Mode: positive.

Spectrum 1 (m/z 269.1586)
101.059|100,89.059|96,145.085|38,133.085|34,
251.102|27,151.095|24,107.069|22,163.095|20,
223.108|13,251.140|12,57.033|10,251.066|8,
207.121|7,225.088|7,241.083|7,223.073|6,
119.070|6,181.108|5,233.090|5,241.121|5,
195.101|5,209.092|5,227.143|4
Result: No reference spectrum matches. Formula candidates: C11H25O7+ (score 0.77, explains 65%). The first would be C11H24O7 as [M+H]+. Under C11H25O7+: peaks explained: 207.121 C9H19O5+, 163.095 C7H15O4+, 151.095 C6H15O4+, 145.085 C7H13O3+, 133.085 C6H13O3+, 119.070 C5H11O3+, 107.069 C4H11O3+, 101.059 C5H9O2+, 89.059 C4H9O2+, 57.033 C3H5O+. RT = 1.1 min

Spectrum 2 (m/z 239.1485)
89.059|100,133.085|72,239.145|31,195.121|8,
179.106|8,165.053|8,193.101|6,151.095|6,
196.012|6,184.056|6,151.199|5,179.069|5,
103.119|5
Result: Tentatively pentaethylene glycol, OCCOCCOCCOCCOCCO (C10H22O6, [M+H]+). Class: Organooxygen compounds. RT = 0.1 min.
Ranked candidates for C10H22O6 [M+H]+: pentaethylene glycol, OCCOCCOCCOCCOCCO (0.60); not listed (0.40)
Assigned peaks: 89.059 C4H9O2+; 133.085 C6H13O3+; 151.095 C6H15O4+ loss of C4H8O2; 195.121 C8H19O5+ loss of C2H4O; 239.145 C10H23O6+ (precursor)

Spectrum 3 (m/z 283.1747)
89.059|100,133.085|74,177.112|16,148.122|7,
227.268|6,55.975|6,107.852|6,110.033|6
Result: [M+H]+ of C12H26O7; probably Hexaethylene glycol, OCCOCCOCCOCCOCCOCCO or a near isomer. Class: Organooxygen compounds. RT = 0.1 min.
Ranked candidates for C12H26O7 [M+H]+: Hexaethylene glycol, OCCOCCOCCOCCOCCOCCO (0.44); not listed (0.56)
Assigned peaks: 89.059 C4H9O2+; 133.085 C6H13O3+; 177.112 C8H17O4+

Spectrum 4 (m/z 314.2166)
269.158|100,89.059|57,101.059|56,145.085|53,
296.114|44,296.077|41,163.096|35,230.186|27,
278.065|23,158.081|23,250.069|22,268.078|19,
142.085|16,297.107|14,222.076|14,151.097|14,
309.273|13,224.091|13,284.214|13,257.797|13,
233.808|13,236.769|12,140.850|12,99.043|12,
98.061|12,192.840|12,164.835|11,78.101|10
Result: Best ion formula, uncertain: C13H32NO7+. A better scan would help confirm this. RT = 0.8 min.
Assigned peaks: 89.059 C4H9O2+; 99.043 C5H7O2+; 101.059 C5H9O2+; 145.085 C7H13O3+; 158.081 C7H12NO3+; 163.096 C7H15O4+; 269.158 C11H25O7+ loss of C2H7N

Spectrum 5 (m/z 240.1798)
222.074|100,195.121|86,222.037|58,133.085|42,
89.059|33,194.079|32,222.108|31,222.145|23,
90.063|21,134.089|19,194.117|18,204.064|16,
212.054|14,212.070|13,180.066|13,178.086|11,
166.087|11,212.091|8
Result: Best ion formula, uncertain: C10H26NO5+. RT = 1.2 min

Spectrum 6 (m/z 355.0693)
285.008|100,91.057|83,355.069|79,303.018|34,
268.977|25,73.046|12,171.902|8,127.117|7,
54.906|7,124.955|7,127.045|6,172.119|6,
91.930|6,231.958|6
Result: Reads as siloxane background ion. RT = 0.2 min

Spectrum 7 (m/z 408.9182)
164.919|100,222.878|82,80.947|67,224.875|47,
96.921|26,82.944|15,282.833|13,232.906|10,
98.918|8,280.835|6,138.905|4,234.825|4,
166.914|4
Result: Reads as inorganic or metal-containing ion. RT = 0.6 min

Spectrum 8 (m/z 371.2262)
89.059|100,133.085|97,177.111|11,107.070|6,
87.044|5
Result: Tentatively Octaethylene glycol, OCCOCCOCCOCCOCCOCCOCCOCCO (C16H34O9, [M+H]+). Class: Organooxygen compounds. RT = 0.8 min.
Ranked candidates for C16H34O9 [M+H]+: Octaethylene glycol, OCCOCCOCCOCCOCCOCCOCCOCCO (0.56); not listed (0.44)
Assigned peaks: 87.044 C4H7O2+; 89.059 C4H9O2+; 107.070 C4H11O3+; 133.085 C6H13O3+; 177.111 C8H17O4+

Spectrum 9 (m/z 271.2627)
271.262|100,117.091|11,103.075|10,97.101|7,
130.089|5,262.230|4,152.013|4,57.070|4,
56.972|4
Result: Likely formula C17H34O2 ([M+H]+, ion C17H35O2+). Class: Fatty Acyls. RT = 0.2 min.
Ranked candidates for C17H34O2 [M+H]+: Ethyl pentadecanoate, CCCCCCCCCCCCCCC(=O)OCC (0.27); Methyl hexadecanoate, CCCCCCCCCCCCCCCC(=O)OC (0.06); undecyl hexanoate, CCCCCCCCCCCOC(=O)CCCCC (0.05); not listed (0.62)
Assigned peaks: 57.070 C4H9+; 97.101 C7H13+; 103.075 C5H11O2+; 117.091 C6H13O2+; 271.262 C17H35O2+ (precursor)

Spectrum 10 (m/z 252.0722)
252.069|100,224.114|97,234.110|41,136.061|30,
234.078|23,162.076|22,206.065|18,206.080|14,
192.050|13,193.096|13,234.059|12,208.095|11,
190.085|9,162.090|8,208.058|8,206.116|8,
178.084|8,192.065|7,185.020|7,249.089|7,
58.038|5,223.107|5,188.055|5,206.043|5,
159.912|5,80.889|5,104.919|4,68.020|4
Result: Likely formula C9H9N5O4 ([M+H]+, ion C9H10N5O4+). RT = 0.9 min

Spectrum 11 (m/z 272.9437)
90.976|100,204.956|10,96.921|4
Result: Reads as inorganic or metal-containing ion. RT = 0.6 min

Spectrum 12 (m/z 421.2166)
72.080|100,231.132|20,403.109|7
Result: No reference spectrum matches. Formula candidates: C18H33N2O9+ (score 0.39, explains 51%). Small ions: 72.080 C4H10N+. RT = 1.0 min

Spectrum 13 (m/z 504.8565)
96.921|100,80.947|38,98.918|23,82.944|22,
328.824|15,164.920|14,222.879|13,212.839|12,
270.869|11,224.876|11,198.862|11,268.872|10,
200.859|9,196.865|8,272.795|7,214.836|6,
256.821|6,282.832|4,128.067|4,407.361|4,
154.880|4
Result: Reads as inorganic or metal-containing ion. RT = 0.6 min

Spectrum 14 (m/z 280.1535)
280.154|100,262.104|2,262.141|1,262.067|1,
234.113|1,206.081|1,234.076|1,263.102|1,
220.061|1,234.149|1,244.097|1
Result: Ion formula C15H22NO4+; adduct and structure open. This ion alone may not settle the call. RT = 1.2 min

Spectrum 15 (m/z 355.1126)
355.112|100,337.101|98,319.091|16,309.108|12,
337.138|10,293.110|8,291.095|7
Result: Likely formula C15H18N2O8 ([M+H]+, ion C15H19N2O8+). A better scan would help confirm this. RT = 0.9 min.
Assigned peaks: 291.095 C14H15N2O5+ loss of CH2O2 + H2O; 319.091 C15H15N2O6+ loss of 2 H2O; 337.101 C15H17N2O7+ loss of H2O; 355.112 C15H19N2O8+ (precursor)

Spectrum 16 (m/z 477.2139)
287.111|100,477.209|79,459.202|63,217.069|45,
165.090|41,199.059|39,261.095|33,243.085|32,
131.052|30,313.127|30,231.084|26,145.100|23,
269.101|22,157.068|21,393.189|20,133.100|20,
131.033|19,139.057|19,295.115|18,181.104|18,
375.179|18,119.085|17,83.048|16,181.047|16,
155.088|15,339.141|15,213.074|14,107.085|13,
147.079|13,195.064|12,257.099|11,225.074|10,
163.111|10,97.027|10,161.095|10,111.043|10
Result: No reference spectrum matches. Formula candidates: C22H37O9S+ (score 0.20, explains 91%). Mass differences fit H2O to 459.202. Small ions: 165.090 C10H13O2+, 163.111 C11H15O+, 147.079 C10H11O+, 145.100 C11H13+, 133.100 C10H13+, 131.033 C5H7O4+, 119.085 C9H11+, 111.043 C6H7O2+, 107.085 C8H11+, 97.027 C5H5O2+, 83.048 C5H7O+. RT = 0.9 min

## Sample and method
Source given for the study: environmental samples
MS platform: LTQ Orbitrap Elite
Study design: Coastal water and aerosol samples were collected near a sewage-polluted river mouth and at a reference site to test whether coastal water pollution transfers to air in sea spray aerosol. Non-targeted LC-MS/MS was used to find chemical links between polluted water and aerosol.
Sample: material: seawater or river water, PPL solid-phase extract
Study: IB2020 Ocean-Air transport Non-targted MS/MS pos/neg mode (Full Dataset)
